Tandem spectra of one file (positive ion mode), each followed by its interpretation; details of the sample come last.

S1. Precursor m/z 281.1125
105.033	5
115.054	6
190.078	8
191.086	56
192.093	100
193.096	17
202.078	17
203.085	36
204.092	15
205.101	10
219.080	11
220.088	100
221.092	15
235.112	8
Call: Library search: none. Tentative formulas, best first: C16H18NaO3+ 0.09. tR 1.7 min.

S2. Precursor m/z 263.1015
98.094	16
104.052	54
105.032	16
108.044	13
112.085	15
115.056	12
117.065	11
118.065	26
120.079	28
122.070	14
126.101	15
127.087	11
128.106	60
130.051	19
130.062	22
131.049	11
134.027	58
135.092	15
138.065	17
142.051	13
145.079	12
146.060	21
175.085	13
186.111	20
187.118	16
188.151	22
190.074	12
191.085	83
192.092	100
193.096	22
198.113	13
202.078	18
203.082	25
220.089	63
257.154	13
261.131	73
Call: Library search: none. No formula scored well. Precursor loses C2H4O2 to 203.082. Small ions: 98.094 C6H12N+. tR 1.8 min.

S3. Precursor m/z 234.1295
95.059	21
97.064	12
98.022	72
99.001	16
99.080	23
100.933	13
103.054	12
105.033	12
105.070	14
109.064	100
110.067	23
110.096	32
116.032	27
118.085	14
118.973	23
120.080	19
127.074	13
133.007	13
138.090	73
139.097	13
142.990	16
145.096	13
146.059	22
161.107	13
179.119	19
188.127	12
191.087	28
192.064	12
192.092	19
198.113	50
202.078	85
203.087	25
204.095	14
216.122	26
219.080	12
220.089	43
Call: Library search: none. No formula scored well. Precursor loses CH5N to 203.087. Small ions: 116.032 C4H6NO3+. tR 2.0 min.

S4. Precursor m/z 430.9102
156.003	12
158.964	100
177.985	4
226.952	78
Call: Probably not a sample metabolite as such: salt cluster ion, C6O6F9Na4+. tR 1.5 min.

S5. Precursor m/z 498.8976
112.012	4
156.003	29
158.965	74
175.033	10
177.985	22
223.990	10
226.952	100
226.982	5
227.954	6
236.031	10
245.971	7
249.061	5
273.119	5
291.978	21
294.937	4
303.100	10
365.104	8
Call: Likely inorganic or metal-containing ion. A better scan would help confirm this. tR 1.6 min.

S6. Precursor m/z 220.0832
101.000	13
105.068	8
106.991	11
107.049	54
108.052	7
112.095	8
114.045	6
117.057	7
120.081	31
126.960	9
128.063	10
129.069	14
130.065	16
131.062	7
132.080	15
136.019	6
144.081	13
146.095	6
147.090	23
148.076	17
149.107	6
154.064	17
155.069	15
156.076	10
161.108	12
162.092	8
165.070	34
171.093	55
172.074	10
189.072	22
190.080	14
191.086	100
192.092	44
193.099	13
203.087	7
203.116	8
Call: Best ion formula, uncertain: C12H11N3Na+. tR 1.6 min.

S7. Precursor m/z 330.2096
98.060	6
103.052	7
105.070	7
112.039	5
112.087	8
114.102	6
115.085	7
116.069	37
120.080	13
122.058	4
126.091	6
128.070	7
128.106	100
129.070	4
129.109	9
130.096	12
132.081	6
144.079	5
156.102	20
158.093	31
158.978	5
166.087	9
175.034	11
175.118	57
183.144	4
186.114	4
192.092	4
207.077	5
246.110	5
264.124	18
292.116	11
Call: Likely formula C14H27N5O4 ([M+H]+, ion C14H28N5O4+). tR 1.9 min.

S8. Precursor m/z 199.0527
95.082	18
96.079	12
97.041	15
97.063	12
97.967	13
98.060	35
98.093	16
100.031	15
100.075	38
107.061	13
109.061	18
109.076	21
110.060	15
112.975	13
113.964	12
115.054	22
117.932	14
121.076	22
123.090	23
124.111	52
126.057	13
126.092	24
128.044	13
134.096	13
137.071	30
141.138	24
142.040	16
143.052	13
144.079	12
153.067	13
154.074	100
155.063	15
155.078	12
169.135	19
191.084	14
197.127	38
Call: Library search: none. No formula scored well. Precursor loses CO2 to 155.063. Small ions: 109.076 C6H9N2+. tR 2.0 min.

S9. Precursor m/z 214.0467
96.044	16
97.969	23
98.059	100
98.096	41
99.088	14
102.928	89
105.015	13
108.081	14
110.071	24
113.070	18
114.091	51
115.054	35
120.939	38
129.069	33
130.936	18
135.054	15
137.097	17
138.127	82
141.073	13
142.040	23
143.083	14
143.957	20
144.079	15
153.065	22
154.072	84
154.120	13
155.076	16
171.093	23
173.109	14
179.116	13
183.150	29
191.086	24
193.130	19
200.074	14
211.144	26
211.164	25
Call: Best ion formula, uncertain: C7H13NNaO3S+. Another ion of the same compound would help confirm this. Much of the strong signal is not assigned to this ion. tR 1.9 min.

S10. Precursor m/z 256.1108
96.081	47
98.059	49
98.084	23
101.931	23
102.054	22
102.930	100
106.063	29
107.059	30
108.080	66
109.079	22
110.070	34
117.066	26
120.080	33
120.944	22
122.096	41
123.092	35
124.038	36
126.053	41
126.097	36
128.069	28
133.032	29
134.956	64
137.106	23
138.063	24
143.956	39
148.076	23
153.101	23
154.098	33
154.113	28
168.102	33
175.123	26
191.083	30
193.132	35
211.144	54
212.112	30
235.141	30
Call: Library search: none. No formula scored well. Small ions: 123.092 C7H11N2+, 102.054 C4H8NO2+, 96.081 C6H10N+. tR 1.9 min.

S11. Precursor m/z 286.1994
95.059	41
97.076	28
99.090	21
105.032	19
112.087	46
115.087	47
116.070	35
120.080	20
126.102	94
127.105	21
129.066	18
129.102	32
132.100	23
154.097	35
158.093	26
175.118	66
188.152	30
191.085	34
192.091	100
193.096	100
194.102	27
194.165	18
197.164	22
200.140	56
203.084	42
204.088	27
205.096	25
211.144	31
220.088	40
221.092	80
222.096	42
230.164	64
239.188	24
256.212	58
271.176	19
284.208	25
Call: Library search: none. No formula scored well. Small ions: 116.070 C5H10NO2+, 99.090 C5H11N2+, 97.076 C5H9N2+. tR 3.1 min.

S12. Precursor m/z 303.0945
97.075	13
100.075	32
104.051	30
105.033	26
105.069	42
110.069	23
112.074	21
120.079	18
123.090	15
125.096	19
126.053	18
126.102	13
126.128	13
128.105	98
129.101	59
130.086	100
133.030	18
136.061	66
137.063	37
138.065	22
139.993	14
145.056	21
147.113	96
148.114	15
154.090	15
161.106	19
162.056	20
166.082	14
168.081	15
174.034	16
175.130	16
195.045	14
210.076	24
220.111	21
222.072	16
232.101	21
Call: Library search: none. No formula scored well. tR 1.8 min.

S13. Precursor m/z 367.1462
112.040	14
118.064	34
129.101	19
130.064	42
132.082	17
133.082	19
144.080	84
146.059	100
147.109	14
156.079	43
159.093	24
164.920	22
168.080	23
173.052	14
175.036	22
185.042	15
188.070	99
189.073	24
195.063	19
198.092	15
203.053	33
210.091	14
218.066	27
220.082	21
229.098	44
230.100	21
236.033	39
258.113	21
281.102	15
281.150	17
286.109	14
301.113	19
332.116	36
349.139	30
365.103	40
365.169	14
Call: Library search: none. Tentative formulas, best first: C17H23N2O7+ 0.67. Top candidate: [M+H]+ of C17H22N2O7. If C17H23N2O7+: fragments: 229.098 C13H13N2O2+, 188.070 C11H10NO2+, 156.079 C11H10N+, 146.059 C9H8NO+, 144.080 C10H10N+, 130.064 C9H8N+. tR 1.7 min.

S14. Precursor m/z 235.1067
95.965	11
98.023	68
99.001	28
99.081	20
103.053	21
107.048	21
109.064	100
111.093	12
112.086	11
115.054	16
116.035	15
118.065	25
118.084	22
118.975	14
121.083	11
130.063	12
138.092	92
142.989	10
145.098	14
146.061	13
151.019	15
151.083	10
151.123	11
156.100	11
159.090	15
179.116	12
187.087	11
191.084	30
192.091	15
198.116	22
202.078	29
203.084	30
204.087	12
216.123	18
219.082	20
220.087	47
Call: Best ion formula, uncertain: C12H15N2O3+. Another ion of the same compound would help confirm this. tR 1.9 min.

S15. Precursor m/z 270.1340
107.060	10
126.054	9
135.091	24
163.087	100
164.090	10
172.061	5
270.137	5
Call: [M+H]+ of C14H15N5O; a weak lead is Endralazine, NNc1cc2c(nn1)CCN(C(=O)c1ccccc1)C2 or something close to it. A better scan would help confirm this. tR 1.9 min.

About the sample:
Sample origin: Photorhabdus or Xenorhabdus
Mass spectrometer: impact
Preparation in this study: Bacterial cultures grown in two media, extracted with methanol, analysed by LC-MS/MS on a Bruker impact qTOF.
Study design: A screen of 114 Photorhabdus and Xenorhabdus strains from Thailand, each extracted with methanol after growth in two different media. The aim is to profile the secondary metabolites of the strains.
Method: Bruker impact qTOF LC-MS/MS
Material: bacterial culture extract
Extract: methanol
Project: PhotoXeno Thai screen
MassIVE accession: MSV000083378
